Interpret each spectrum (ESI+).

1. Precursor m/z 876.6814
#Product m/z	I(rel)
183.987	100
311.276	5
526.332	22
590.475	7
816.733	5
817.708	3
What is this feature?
Tentative composition C52H95NO7P+. This scan alone may not settle the call. tR 23.6 min.

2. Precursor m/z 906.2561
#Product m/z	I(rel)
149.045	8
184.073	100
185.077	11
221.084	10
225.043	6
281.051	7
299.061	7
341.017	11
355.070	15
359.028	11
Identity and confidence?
Reads as siloxane background ion. Estimated probability 0.95. tR 24.0 min.

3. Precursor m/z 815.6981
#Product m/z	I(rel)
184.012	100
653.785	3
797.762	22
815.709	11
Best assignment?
Tentative composition C47H96N2O6P+. tR 24.5 min.

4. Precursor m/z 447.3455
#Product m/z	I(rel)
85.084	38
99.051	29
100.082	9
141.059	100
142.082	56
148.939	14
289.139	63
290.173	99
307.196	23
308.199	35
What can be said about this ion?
Tentative composition C28H47O4+. This scan alone may not settle the call. Much of the strong signal is not assigned to this ion. tR 23.5 min.

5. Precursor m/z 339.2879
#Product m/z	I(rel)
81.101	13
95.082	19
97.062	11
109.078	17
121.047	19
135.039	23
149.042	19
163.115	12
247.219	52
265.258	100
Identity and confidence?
Ion formula C21H39O3+; adduct and structure open. This scan alone may not settle the call. Much of the strong signal is not assigned to this ion. tR 23.1 min.

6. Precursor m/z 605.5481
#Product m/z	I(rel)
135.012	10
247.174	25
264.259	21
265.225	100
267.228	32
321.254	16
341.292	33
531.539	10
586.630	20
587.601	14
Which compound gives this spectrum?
Tentative composition C39H73O4+. This scan alone may not settle the call. Much of the strong signal is not assigned to this ion. tR 24.1 min.

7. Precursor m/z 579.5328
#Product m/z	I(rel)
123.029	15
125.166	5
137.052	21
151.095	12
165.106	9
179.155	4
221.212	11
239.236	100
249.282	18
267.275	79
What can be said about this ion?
Tentative composition C37H71O4+. tR 24.0 min.

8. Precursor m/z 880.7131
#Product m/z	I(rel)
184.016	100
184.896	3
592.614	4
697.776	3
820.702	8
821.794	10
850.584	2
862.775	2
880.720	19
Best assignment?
Tentative composition C52H99NO7P+. Estimated probability 0.59. tR 24.1 min.
Peaks: 880.720: precursor | 184.016: C7H7NO3P+

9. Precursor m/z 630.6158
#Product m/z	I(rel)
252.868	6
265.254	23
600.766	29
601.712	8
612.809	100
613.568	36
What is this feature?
Reads as inorganic or metal-containing ion. Estimated probability 0.65. tR 24.2 min.

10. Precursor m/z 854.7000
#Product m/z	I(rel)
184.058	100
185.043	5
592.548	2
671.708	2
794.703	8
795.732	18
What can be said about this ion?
Tentative composition C50H97NO7P+. This scan alone may not settle the call. tR 23.8 min.

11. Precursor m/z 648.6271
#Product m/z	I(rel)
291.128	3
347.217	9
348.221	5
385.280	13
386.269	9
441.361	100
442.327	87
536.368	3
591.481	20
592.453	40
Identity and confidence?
Ion formula C42H82NO3+; adduct and structure open. This scan alone may not settle the call. tR 24.4 min.

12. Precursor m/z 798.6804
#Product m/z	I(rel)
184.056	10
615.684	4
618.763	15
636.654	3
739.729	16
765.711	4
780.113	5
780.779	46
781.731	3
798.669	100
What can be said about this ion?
Ion formula C47H92NO8+; adduct and structure open. This scan alone may not settle the call. tR 23.9 min.

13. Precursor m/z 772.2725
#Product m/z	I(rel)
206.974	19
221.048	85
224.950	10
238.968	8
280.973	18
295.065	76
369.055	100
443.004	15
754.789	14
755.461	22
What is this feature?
Reads as siloxane background ion. This scan alone may not settle the call. Estimated probability 0.93. tR 23.8 min.

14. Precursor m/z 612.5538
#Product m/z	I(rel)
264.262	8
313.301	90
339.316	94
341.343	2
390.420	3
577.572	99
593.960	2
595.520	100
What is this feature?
Tentative composition C37H74NO5+. This scan alone may not settle the call. tR 23.1 min.

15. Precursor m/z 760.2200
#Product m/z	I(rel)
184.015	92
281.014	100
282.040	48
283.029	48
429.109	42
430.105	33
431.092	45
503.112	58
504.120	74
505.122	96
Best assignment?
Reads as siloxane background ion. This scan alone may not settle the call. Estimated probability 0.93. tR 22.6 min.

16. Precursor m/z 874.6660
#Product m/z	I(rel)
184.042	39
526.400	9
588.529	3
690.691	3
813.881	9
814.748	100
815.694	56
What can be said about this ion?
Tentative composition C52H93NO7P+. This scan alone may not settle the call. Much of the strong signal is not assigned to this ion. tR 22.7 min.

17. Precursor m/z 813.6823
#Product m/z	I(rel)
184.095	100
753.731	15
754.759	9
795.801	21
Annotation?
Tentative composition C47H94N2O6P+. This scan alone may not settle the call. tR 23.5 min.

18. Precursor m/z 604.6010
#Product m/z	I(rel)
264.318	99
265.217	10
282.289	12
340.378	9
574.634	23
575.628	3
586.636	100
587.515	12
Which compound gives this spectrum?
Tentative composition C40H78NO2+. This scan alone may not settle the call. Much of the strong signal is not assigned to this ion. tR 24.3 min.

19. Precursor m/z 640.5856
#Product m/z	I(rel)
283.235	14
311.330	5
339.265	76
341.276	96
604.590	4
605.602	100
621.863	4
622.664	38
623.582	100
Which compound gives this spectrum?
Tentative composition C39H78NO5+. Much of the strong signal is not assigned to this ion. tR 24.1 min.

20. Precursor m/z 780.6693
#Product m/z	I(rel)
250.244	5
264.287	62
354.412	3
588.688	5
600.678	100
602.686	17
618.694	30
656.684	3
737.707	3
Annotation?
Ion formula C47H90NO7+; adduct and structure open. This scan alone may not settle the call. tR 23.9 min.

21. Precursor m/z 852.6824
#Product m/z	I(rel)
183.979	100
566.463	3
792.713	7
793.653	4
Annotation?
Probably PC O-42:4, C50H94NO7P, as [M+H]+. This scan alone may not settle the call. Estimated probability 0.77. tR 23.7 min.

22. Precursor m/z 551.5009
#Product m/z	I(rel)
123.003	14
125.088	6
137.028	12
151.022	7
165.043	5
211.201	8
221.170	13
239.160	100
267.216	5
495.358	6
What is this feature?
Ion formula C35H67O4+; adduct and structure open. This scan alone may not settle the call. tR 23.0 min.

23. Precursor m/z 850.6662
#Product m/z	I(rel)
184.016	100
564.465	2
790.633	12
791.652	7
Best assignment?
Tentative composition C50H93NO7P+. This scan alone may not settle the call. Estimated probability 0.70. tR 22.8 min.
Peaks: 184.016: C7H7NO3P+

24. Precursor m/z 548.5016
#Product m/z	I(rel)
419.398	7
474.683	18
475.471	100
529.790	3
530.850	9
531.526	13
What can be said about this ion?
Ion formula C35H66NO3+; adduct and structure open. This scan alone may not settle the call. tR 23.2 min.

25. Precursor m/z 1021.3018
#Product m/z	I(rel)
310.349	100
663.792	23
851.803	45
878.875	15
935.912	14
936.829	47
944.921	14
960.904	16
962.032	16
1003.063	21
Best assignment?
Tentative composition C47H54N2NaO22+. Another ion of the same compound would help confirm this. Much of the strong signal is not assigned to this ion. tR 24.5 min.

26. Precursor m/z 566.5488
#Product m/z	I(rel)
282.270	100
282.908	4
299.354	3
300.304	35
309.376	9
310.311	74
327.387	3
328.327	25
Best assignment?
Ion formula C36H72NO3+; adduct and structure open. This scan alone may not settle the call. Much of the strong signal is not assigned to this ion. tR 23.3 min.

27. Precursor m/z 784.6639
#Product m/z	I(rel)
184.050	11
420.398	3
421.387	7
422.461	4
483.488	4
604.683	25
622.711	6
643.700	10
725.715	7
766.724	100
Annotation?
Tentative composition C46H90NO8+. This scan alone may not settle the call. Much of the strong signal is not assigned to this ion. tR 23.4 min.

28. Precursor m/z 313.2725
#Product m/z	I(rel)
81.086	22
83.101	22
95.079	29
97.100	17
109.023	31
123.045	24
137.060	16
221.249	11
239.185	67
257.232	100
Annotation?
Tentative composition C19H37O3+. This scan alone may not settle the call. Much of the strong signal is not assigned to this ion. tR 23.1 min.

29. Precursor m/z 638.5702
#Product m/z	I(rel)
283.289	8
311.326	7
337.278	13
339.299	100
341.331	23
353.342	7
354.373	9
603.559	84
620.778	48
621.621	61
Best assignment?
Ion formula C39H76NO5+; adduct and structure open. This scan alone may not settle the call. Much of the strong signal is not assigned to this ion. tR 23.3 min.

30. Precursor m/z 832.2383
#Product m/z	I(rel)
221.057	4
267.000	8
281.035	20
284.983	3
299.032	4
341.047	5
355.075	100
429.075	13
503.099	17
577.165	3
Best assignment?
Reads as siloxane background ion. This scan alone may not settle the call. Estimated probability 0.93. tR 23.4 min.

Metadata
MS platform: LTQ Velos ETD
Method: LC-MS/MS lipidomics positive mode
Run type: pooled QC
Project: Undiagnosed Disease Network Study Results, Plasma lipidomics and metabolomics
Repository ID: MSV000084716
